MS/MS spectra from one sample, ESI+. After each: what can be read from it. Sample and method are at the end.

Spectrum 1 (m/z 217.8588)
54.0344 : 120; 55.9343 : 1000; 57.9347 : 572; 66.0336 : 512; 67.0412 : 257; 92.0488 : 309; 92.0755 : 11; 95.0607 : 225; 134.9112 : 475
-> Reads as inorganic or metal-containing ion. This scan alone may not settle the call. Estimated probability 0.78. tR 899 s.

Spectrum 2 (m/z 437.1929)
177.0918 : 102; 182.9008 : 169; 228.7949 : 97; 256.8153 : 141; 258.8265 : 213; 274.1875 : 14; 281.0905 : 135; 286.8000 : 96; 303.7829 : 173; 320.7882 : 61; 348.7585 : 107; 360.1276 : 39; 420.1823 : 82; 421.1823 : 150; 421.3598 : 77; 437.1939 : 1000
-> Tentative composition C24H30NaO6+. This scan alone may not settle the call. tR 897 s.

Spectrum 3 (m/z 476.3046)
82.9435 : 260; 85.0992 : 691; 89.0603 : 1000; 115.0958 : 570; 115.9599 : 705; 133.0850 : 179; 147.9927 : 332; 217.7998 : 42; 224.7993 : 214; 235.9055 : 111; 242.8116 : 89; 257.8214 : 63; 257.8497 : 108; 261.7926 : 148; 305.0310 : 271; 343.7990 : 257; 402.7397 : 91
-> Tentative composition C20H46NO11+. This scan alone may not settle the call. Much of the strong signal is not assigned to this ion. tR 900 s.

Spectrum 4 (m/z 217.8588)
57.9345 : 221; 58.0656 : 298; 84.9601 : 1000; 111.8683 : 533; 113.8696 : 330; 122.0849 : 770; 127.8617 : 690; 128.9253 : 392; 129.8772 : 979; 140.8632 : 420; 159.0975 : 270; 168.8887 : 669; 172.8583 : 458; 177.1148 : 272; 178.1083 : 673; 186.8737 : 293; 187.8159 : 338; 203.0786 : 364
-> Reads as inorganic or metal-containing ion. Estimated probability 0.65. tR 899 s.

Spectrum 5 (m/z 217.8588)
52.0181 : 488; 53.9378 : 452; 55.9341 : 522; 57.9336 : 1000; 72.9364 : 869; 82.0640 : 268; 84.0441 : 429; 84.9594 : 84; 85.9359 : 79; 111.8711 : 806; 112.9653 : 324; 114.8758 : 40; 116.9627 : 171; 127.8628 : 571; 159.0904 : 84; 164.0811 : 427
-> Reads as inorganic or metal-containing ion. Estimated probability 0.65. tR 899 s.

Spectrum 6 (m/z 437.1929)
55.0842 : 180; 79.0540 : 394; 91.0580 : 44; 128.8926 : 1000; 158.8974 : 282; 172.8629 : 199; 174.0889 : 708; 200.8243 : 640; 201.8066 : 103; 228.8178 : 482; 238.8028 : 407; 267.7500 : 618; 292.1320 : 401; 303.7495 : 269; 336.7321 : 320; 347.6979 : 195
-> Tentative composition C24H30NaO6+. This scan alone may not settle the call. Much of the strong signal is not assigned to this ion. tR 901 s.

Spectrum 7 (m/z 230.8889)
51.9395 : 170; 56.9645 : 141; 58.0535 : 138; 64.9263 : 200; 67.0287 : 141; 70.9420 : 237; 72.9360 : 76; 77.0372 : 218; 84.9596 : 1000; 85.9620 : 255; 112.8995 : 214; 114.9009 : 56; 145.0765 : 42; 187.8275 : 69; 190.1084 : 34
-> Reads as inorganic or metal-containing ion. Estimated probability 0.65. tR 900 s.

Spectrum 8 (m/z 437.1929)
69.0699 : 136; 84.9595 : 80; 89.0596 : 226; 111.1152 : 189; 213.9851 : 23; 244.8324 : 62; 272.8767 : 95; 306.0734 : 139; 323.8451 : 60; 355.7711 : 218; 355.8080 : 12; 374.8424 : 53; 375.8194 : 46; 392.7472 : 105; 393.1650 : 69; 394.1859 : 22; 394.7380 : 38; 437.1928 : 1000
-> Tentative composition C24H30NaO6+. This scan alone may not settle the call. tR 899 s.

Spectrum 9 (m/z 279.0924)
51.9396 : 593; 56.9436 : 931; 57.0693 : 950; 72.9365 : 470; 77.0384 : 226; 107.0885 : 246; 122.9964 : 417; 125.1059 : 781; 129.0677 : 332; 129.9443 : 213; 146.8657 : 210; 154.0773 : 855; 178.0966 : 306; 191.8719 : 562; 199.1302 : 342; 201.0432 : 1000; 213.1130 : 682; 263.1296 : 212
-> Tentative composition C18H16OP+. Much of the strong signal is not assigned to this ion. tR 901 s.

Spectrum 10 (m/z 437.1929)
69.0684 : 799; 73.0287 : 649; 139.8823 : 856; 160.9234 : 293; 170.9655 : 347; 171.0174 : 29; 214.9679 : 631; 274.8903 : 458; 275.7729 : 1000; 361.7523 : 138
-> Tentative composition C24H30NaO6+. This scan alone may not settle the call. Much of the strong signal is not assigned to this ion. tR 897 s.

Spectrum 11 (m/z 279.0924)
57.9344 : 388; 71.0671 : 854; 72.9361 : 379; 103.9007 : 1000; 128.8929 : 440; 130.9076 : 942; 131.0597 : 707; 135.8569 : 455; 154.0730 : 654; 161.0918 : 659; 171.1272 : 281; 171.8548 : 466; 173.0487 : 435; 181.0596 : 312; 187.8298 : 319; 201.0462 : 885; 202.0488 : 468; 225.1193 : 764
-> Tentative composition C18H16OP+. Much of the strong signal is not assigned to this ion. tR 898 s.

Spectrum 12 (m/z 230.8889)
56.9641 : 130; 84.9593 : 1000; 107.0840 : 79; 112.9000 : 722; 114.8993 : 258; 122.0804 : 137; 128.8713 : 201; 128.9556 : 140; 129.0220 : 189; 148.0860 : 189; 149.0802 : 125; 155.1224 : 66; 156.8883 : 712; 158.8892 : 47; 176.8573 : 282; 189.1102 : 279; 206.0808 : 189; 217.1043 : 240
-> Reads as inorganic or metal-containing ion. This scan alone may not settle the call. Estimated probability 0.78. tR 895 s.

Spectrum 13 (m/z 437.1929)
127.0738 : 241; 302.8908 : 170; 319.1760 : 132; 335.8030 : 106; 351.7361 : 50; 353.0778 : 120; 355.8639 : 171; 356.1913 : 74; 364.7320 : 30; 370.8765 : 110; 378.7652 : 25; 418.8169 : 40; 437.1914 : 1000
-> Tentative composition C24H30NaO6+. This scan alone may not settle the call. tR 896 s.

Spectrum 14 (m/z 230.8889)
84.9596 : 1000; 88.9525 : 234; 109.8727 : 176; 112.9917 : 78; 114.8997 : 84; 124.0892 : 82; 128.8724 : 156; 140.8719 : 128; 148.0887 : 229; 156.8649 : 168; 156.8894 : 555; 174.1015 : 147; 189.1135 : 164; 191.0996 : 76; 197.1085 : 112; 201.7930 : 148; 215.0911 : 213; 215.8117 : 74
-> Reads as inorganic or metal-containing ion. Estimated probability 0.65. tR 900 s.

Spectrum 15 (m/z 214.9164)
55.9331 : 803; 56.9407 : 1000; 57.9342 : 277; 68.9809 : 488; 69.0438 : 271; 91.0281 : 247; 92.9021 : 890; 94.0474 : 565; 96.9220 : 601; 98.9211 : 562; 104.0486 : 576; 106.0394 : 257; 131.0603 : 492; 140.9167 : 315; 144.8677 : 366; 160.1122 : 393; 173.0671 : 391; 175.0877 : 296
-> Reads as inorganic or metal-containing ion. This scan alone may not settle the call. Estimated probability 0.76. tR 897 s.

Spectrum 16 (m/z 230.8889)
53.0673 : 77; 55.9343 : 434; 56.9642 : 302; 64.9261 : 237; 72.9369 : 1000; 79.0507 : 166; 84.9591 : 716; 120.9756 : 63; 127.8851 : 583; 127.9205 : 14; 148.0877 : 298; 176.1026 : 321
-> Reads as inorganic or metal-containing ion. Estimated probability 0.80. tR 900 s.

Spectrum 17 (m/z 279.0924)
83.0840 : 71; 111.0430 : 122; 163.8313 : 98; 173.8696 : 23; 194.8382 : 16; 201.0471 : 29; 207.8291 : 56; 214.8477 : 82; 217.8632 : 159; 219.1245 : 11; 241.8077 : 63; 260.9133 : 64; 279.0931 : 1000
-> Composition C18H16OP+; not identified further. This scan alone may not settle the call. tR 898 s.

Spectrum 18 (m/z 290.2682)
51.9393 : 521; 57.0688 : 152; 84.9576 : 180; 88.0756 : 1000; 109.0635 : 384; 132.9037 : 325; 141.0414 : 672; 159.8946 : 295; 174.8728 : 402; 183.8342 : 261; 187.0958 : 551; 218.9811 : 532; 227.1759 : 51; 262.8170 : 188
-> Tentative composition C16H36NO3+. This scan alone may not settle the call. Much of the strong signal is not assigned to this ion. tR 898 s.

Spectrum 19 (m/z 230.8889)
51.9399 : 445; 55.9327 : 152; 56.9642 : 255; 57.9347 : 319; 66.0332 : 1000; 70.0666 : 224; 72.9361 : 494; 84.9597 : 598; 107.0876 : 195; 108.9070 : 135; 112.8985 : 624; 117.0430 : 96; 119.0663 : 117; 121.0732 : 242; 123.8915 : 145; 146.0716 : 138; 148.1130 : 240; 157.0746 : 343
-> Reads as inorganic or metal-containing ion. This scan alone may not settle the call. Estimated probability 0.78. tR 896 s.

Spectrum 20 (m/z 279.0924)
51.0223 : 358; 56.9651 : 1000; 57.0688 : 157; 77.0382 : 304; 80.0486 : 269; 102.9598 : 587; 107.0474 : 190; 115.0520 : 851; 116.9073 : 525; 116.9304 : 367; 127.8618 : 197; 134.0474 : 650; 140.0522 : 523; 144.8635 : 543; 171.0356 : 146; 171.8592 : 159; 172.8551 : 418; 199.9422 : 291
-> Tentative composition C18H16OP+. This scan alone may not settle the call. Much of the strong signal is not assigned to this ion. tR 901 s.

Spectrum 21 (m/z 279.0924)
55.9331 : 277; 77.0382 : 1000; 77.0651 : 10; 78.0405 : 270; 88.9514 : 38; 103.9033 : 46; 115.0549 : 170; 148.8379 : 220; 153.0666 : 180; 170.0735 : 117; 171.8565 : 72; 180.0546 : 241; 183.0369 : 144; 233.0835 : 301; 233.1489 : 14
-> Composition C18H16OP+; not identified further. This scan alone may not settle the call. tR 894 s.

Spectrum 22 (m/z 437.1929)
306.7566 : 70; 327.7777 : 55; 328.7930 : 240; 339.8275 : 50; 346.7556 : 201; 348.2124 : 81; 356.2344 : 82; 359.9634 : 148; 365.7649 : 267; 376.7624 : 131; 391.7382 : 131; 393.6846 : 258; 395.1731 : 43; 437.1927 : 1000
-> Tentative composition C24H30NaO6+. This scan alone may not settle the call. Much of the strong signal is not assigned to this ion. tR 901 s.

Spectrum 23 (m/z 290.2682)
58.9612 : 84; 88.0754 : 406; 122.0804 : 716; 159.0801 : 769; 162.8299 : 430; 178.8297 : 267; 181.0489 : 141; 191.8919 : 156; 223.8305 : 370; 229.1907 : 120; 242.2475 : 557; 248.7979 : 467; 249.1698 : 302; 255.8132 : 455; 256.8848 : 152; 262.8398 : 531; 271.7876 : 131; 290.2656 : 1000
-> By mass alone: 122.0804 C4H12NO3+, 88.0754 C4H10NO+. Tentative formulas, best first: C16H36NO3+ (score 0.14, explains 32%). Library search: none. tR 894 s.

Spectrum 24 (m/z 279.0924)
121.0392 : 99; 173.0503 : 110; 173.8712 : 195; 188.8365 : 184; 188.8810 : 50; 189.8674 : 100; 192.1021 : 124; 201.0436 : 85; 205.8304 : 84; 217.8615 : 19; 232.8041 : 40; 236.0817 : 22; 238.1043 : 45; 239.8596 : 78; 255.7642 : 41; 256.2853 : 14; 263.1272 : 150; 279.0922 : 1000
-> Tentative composition C18H16OP+. This scan alone may not settle the call. tR 901 s.

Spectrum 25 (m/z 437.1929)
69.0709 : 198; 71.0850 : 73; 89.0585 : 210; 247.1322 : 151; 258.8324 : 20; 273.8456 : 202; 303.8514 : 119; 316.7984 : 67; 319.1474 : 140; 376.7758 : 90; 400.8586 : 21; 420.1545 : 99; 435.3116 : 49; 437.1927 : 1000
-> Tentative composition C24H30NaO6+. This scan alone may not settle the call. tR 895 s.

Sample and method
Species: Tunicata
MS platform: 6545 Q-TOF LC/MS
Preparation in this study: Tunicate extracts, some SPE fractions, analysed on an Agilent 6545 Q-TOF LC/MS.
Run details: method: Agilent 6545 Q-TOF LC/MS; material: tunicate
Dataset: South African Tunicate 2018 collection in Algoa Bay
